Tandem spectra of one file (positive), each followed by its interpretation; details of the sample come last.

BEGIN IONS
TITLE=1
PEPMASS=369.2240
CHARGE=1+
57.0338 3
59.0493 3
69.0700 3
81.0699 3
86.0964 3
95.0855 3
105.0701 3
107.0850 4
109.1011 5 C8H13+
121.1011 3
123.0441 6 C7H7O2+
125.0593 5 C7H9O2+
133.1011 3
139.0726 75 C6H12NaO2+
151.0726 100 C7H12NaO2+
151.1118 3
153.0882 94 C7H14NaO2+
163.0383 5
163.0749 4 C10H11O2+
165.0909 4
171.0990 7 C7H16NaO3+
174.1488 3
179.0702 3
181.0858 3
183.0989 67 C8H16NaO3+
184.1017 3
185.0807 7 C9H13O4+
194.1179 3
307.1869 8 C16H28NaO4+ (loss of C2H6O2)
332.2220 4
337.0682 3
337.1982 6 C17H30NaO5+ (loss of CH4O)
350.2324 3
351.0872 5
352.0802 7
369.2242 65 precursor
END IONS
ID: Tentative composition C18H34NaO6+. Another ion of the same compound would help confirm this. Eluted at 4.1 min.

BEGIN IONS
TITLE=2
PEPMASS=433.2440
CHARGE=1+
58.0653 100 C3H8N+
86.0963 12 C5H12N+
100.0393 4
115.0864 16 C5H11N2O+
129.0657 8 C5H9N2O2+
132.0807 13 C9H10N+
134.0963 13 C9H12N+
141.0657 15 C6H9N2O2+
143.0813 13 C6H11N2O2+
150.0912 5 C9H12NO+
160.0755 92 C10H10NO+
161.0792 5
167.0337 13 C8H7O4+
169.0605 25 C7H9N2O3+
171.1489 22 C9H19N2O+
185.1285 3
189.1021 4 C11H13N2O+
196.1443 3
199.1440 26 C10H19N2O2+
210.1597 12 C11H20N3O+
214.1184 50 C9H16N3O3+
217.0969 20 C12H13N2O2+
224.1390 13 C11H18N3O2+
238.1547 37 C12H20N3O2+
239.1590 3
242.1495 6 C11H20N3O3+
256.1802 3
270.1809 4 C13H24N3O3+
302.1494 13 C16H20N3O3+
312.1701 14 C18H22N3O2+
320.1599 9 C16H22N3O4+
327.2025 14 C15H27N4O4+
330.1800 4
358.2115 3
415.2332 24 C22H31N4O4+ (loss of H2O)
416.2375 4
END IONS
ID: Tentatively CC(C)CC1NC(=O)C(C)N(C)C(=O)CNC(=O)C(C(O)c2ccccc2)N(C)C1=O or a related isomer (C22H32N4O5, [M+H]+). Class: Carboxylic acids and derivatives. Eluted at 4.1 min.
Candidates for C22H32N4O5 [M+H]+, with the chance of each: CC(C)CC1NC(=O)C(C)N(C)C(=O)CNC(=O)C(C(O)c2ccccc2)N(C)C1=O 0.66; other 0.34

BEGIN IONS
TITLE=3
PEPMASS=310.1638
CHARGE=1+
72.0808 6
81.0698 8 C6H9+
91.0541 7 C7H7+
93.0698 5 C7H9+
95.0854 11 C7H11+
100.0756 6
105.0698 5 C8H9+
107.0855 5 C8H11+
109.0647 7 C7H9O+
109.1011 5 C8H13+
119.0856 6 C9H11+
120.0807 100
121.1010 5 C9H13+
123.0439 10 C7H7O2+
123.0804 9 C8H11O+
133.1010 5 C10H13+
135.1169 5 C10H15+
136.0756 6
137.0596 9 C8H9O2+
139.0390 13 C7H7O3+
146.0599 26
165.0906 7 C10H13O2+
183.1015 5 C10H15O3+
203.1065 100 C13H15O2+
204.1098 8
212.9717 21
219.0651 10
226.9510 15
230.9822 22
247.0960 8 C14H15O4+ (loss of C2H9NO)
253.9975 5
265.1069 11 C14H17O5+ (loss of C2H7N)
273.1845 7
282.1695 5 C15H24NO4+ (loss of CO)
291.1958 7
293.1020 7
END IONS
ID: Tentative composition C16H24NO5+. Eluted at 4.2 min.

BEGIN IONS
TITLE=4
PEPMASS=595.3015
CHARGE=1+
249.1069 31
337.1590 100 C25H21O+
338.1616 8
369.1851 40 C26H25O2+
370.1879 4
595.3010 17 precursor
END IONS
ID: Tentative composition C36H44NaO6+. Another ion of the same compound would help confirm this. Eluted at 4.2 min.

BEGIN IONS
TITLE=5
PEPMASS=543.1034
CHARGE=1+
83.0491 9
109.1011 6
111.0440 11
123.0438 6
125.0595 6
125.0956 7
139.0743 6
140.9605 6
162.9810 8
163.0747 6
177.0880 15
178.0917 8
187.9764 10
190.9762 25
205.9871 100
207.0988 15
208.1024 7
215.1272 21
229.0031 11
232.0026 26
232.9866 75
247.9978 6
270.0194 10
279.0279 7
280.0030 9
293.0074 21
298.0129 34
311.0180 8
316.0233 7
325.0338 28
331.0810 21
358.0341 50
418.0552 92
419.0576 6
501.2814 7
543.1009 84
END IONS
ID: Small ions: 125.0956 C8H13O+, 125.0595 C7H9O2+, 123.0438 C7H7O2+, 111.0440 C6H7O2+, 109.1011 C8H13+, 83.0491 C5H7O+. No confident formula. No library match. Eluted at 4.2 min.

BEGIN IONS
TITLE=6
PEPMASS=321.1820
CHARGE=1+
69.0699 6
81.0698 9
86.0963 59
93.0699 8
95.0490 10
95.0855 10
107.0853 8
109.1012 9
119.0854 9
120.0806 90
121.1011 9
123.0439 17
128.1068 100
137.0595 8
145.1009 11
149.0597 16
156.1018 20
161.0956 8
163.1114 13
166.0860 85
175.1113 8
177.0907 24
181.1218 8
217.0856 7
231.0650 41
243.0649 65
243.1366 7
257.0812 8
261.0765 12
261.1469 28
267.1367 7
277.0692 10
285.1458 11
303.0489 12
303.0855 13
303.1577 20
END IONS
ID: Small ions: 163.1114 C11H15O+, 156.1018 C8H14NO2+, 145.1009 C11H13+, 128.1068 C7H14NO+, 123.0439 C7H7O2+, 121.1011 C9H13+, 120.0806 C8H10N+, 119.0854 C9H11+, 109.1012 C8H13+, 107.0853 C8H11+, 95.0855 C7H11+, 95.0490 C6H7O+, 93.0699 C7H9+, 86.0963 C5H12N+, 81.0698 C6H9+, 69.0699 C5H9+. No confident formula. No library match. Eluted at 4.2 min.

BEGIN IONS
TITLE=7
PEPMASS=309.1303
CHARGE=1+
67.0543 3 C5H7+
81.0698 5 C6H9+
91.0541 3 C7H7+
93.0699 4 C7H9+
95.0855 9 C7H11+
99.0804 3 C6H11O+
105.0698 8 C8H9+
107.0854 5 C8H11+
109.0648 4 C7H9O+
109.1011 4 C8H13+
119.0855 4 C9H11+
121.1011 3 C9H13+
123.0440 9 C7H7O2+
123.0803 9 C8H11O+
131.0855 2 C10H11+
133.1009 4 C10H13+
137.0597 4 C8H9O2+
139.0388 7 C7H7O3+
145.1011 3 C11H13+
149.0959 4 C10H13O+
155.1063 5 C9H15O2+
159.0801 2 C11H11O+
165.0908 5 C10H13O2+
177.0901 3 C11H13O2+
203.1064 27 C13H15O2+
212.9716 10
226.9510 9
230.9822 9
247.0961 4
253.9978 3
255.1731 3
265.1069 10
273.1848 8
286.0867 3
291.1960 6
309.1305 100 precursor
END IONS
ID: Tentative composition C14H22NaO6+. A better scan would help confirm this. Eluted at 4.2 min.

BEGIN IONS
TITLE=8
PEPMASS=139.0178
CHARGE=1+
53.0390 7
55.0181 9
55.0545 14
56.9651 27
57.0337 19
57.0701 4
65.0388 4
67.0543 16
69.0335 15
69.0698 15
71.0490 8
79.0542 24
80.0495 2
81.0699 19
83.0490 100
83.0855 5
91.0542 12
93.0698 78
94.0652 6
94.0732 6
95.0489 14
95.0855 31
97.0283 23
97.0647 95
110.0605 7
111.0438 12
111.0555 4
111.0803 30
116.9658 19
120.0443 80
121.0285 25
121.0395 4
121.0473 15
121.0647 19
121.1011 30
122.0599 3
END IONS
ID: Probably not a sample metabolite as such: calcium adduct ion, CaC4H7N2O+. A better scan would help confirm this. Eluted at 4.2 min.

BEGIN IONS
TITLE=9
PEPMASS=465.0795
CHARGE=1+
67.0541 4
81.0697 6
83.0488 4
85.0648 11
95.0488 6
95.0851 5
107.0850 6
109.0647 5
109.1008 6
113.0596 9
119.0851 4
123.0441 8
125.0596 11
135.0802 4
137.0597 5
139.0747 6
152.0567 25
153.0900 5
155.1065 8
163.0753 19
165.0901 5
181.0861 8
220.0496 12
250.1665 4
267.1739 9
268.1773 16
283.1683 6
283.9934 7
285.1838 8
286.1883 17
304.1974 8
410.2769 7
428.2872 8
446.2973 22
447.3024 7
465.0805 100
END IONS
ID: Small ions: 155.1065 C9H15O2+, 137.0597 C8H9O2+, 135.0802 C9H11O+, 125.0596 C7H9O2+, 123.0441 C7H7O2+, 119.0851 C9H11+, 113.0596 C6H9O2+, 109.1008 C8H13+, 109.0647 C7H9O+, 107.0850 C8H11+, 95.0851 C7H11+, 95.0488 C6H7O+, 85.0648 C5H9O+, 83.0488 C5H7O+, 81.0697 C6H9+, 67.0541 C5H7+. No confident formula. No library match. Eluted at 4.2 min.

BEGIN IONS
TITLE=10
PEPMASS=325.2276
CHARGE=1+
59.0494 3
62.0603 6 C2H8NO+
69.0700 3
74.0964 3
81.0698 4 C6H9+
84.0807 12 C5H10N+
86.0963 100 C5H12N+
87.0997 3
91.0541 57 C7H7+ benzyl/tropylium
93.0698 3
95.0854 5 C7H11+
99.0440 4
107.0855 4
109.1013 2
119.0853 3
145.0646 3
149.0596 4
163.0751 3
165.0904 3
173.0596 24
198.0760 3
203.0702 2
221.1166 3
233.1647 38 C14H21N2O+ (loss of C7H8)
234.1680 3
247.1324 16
255.1703 7
267.1334 3
283.1657 6
284.1685 3
289.1435 3
289.1799 5
292.1536 3
307.1542 3
307.1909 3
325.2273 51 precursor
END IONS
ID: [M]+ of C21H29N2O, probably Denatonium, CC[N+](CC)(CC(=O)Nc1c(C)cccc1C)Cc1ccccc1. Class: Carboxylic acids and derivatives. Eluted at 4.2 min.
Candidates for C21H29N2O [M]+, with the chance of each: Denatonium, CC[N+](CC)(CC(=O)Nc1c(C)cccc1C)Cc1ccccc1 0.84; other 0.16

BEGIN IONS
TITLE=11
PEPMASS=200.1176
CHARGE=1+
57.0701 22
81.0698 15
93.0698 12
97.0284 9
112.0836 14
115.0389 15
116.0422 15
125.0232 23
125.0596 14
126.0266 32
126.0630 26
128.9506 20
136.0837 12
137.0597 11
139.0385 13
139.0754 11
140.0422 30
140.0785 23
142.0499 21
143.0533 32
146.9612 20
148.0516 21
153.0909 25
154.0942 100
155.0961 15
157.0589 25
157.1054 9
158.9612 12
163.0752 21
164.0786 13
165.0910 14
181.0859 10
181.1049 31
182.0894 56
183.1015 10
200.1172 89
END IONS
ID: Small ions: 93.0698 C7H9+, 81.0698 C6H9+, 57.0701 C4H9+. No confident formula. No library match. Eluted at 4.3 min.

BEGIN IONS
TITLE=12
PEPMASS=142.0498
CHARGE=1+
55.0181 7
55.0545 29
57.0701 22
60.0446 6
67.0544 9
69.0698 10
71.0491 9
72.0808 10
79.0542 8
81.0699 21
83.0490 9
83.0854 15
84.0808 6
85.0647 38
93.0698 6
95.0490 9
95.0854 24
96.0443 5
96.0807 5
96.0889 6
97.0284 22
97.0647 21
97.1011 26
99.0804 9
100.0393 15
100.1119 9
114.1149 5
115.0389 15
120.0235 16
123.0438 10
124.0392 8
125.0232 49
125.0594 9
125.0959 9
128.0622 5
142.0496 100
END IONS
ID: Tentative composition C6H8NO3+. Eluted at 4.3 min.

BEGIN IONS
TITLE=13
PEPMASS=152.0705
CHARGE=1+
67.0543 5 C5H7+ (loss of C3H3NO2)
69.0335 2
79.0542 7 C6H7+ (loss of C2H3NO2)
81.0698 9 C6H9+ (loss of C2HNO2)
83.0490 4
88.0041 2
88.0230 3
91.0541 4
93.0698 7 C7H9+ (loss of CHNO2)
95.0490 4 C6H7O+ (loss of C2H3NO)
95.0854 4
105.0698 8
107.0490 4 C7H7O+ (loss of CH3NO)
107.0854 18
109.0646 4 C7H9O+ (loss of HNCO)
109.1011 7
110.0599 100 C6H8NO+ (loss of C2H2O)
111.0202 3
111.0439 11 C6H7O2+ (loss of C2H3N)
111.0632 4
111.0802 5
123.0803 3
125.0595 4 C7H9O2+ (loss of HCN)
125.0960 4
133.0647 2
133.1010 6
135.0439 4
135.0802 5
152.0698 11 precursor
END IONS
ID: Likely formula C8H9NO2 ([M+H]+, ion C8H10NO2+). Eluted at 4.3 min.
Candidates for C8H9NO2 [M+H]+, with the chance of each: Acetaminophen, CC(=O)Nc1ccc(O)cc1 0.26; 3-Acetamidophenol, CC(=O)Nc1cccc(O)c1 0.07; other 0.67

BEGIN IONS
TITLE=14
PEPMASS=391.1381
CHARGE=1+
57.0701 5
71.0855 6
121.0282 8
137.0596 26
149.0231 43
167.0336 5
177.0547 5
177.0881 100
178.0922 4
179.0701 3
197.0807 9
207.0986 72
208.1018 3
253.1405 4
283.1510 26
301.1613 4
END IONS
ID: The ion is C20H23O8+. A better scan would help confirm this. Some main peaks are unassigned, so the spectrum may be mixed. Eluted at 4.3 min.

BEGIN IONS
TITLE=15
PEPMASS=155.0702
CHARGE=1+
55.0545 10 C4H7+
57.0337 2 C3H5O+ (loss of C5H6O2)
57.0701 5 C4H9+ (loss of C4H2O3)
58.0654 7
67.0543 19 C5H7+ (loss of C3H4O3)
69.0699 7 C5H9+ (loss of C3H2O3)
71.0491 8 C4H7O+ (loss of C4H4O2)
72.9371 7
79.0542 3 C6H7+ (loss of C2H4O3)
81.0698 15 C6H9+ (loss of C2H2O3)
83.0490 2 C5H7O+ (loss of C3H4O2)
83.0854 16 C6H11+ (loss of C2O3)
85.0647 6 C5H9O+ (loss of C3H2O2)
86.0963 2
90.9477 3
91.0541 2 C7H7+ (loss of CH2O2 + H2O)
93.0698 4 C7H9+ (loss of CH2O3)
95.0491 11 C6H7O+ (loss of C2H4O2)
95.0854 23
99.0440 6 C5H7O2+ (loss of C3H4O)
109.0284 11 C6H5O2+ (loss of C2H6O)
109.0647 12 C7H9O+ (loss of CH2O2)
109.1011 30
111.0439 3 C6H7O2+ (loss of C2H4O)
111.0804 7 C7H11O+ (loss of CO2)
112.0391 2
113.0596 4 C6H9O2+ (loss of C2H2O)
113.9636 16
114.0913 4
127.0388 16 C6H7O3+ (loss of C2H4)
128.1068 3
131.9742 10
137.0233 26
137.0596 14 C8H9O2+ (loss of H2O)
137.0960 7
155.0701 100 precursor
END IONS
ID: The ion is C8H11O3+. Eluted at 4.3 min.

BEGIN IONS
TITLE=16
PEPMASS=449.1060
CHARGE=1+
69.0699 6 C5H9+
70.0651 3
83.0854 8 C6H11+
95.0854 9 C7H11+
98.0599 2
109.1011 10 C8H13+
126.0548 10
137.0961 4
146.0337 35 C7H7NaO2+•
155.1064 81 C9H15O2+
156.1098 12
161.0570 6 C8H10NaO2+
175.0363 8 C8H8NaO3+
187.0731 5 C10H12NaO2+
203.0677 22 C10H12NaO3+
204.0754 100 C10H13NaO3+•
205.0789 7
222.0866 2
236.0650 4
245.1015 4
247.0211 3
259.0202 4
268.0195 16 C10H13NaO3S2+•
269.0271 24 C10H14NaO3S2+
336.0034 3
382.1166 3
383.1099 17
392.0656 14
393.0686 5
395.1098 8
401.1204 4
413.1206 7
430.1365 3
431.1322 15
432.1338 2
449.1053 90 precursor
END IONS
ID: Tentative composition C20H26NaO6S2+. A better scan would help confirm this. Eluted at 4.4 min.

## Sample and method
Source: Alternaria
Mass spectrometer: Q Exactive
Study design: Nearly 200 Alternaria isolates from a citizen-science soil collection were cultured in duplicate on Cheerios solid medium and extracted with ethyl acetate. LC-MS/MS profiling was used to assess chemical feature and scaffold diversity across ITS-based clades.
Extract: ethyl acetate
Material: fungal culture extract
Time: 3 weeks
Method: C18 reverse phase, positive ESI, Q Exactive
Title: Chemical and Genetic Fungal Diversity
Tags: LCMS, ALTERNARIA
